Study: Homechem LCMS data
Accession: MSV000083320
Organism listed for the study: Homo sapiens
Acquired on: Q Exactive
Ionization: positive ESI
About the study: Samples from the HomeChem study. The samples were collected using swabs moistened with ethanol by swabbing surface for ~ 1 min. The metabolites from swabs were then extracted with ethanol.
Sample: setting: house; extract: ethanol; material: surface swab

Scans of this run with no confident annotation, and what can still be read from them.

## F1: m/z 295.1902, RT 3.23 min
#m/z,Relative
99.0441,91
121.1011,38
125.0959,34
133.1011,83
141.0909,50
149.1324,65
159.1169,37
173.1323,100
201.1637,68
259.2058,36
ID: C17H27O4+; most likely C17H26O4 as [M+H]+. No structure assigned. Estimated probability 0.82.
Peaks:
- 99.0441 C5H7O2+
- 121.1011 C9H13+
- 125.0959 C8H13O+
- 133.1011 C10H13+
- 141.0909 C8H13O2+
- 149.1324 C11H17+
- 159.1169 C12H15+
- 173.1323 C13H17+
- 201.1637 C15H21+ (C2H6O4 lost)

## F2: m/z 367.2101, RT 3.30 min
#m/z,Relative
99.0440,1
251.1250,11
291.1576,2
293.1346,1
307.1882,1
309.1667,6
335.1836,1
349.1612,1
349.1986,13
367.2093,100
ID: C18H32NaO6+; most likely C18H32O6 as [M+Na]+. No structure assigned. Estimated probability 0.84.
Peaks:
- 99.0440 C5H7O2+
- 251.1250 C12H20NaO4+
- 291.1576 C15H24NaO4+ (C3H8O2 lost)
- 307.1882 C16H28NaO4+ (C2H4O2 lost)
- 309.1667 C15H26NaO5+ (C3H6O lost)
- 335.1836 C17H28NaO5+ (CH4O lost)
- 349.1986 C18H30NaO5+ (H2O lost)
- 367.2093 C18H32NaO6+ precursor

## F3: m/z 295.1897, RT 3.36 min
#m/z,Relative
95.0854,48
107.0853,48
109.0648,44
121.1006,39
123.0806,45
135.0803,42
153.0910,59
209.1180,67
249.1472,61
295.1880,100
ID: Best ion formula, uncertain: C17H27O4+. Estimated probability 0.78.
Peaks:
- 95.0854 C7H11+
- 107.0853 C8H11+
- 109.0648 C7H9O+
- 121.1006 C9H13+
- 123.0806 C8H11O+
- 135.0803 C9H11O+
- 153.0910 C9H13O2+
- 209.1180 C12H17O3+ (C5H10O lost)
- 295.1880 C17H27O4+ precursor
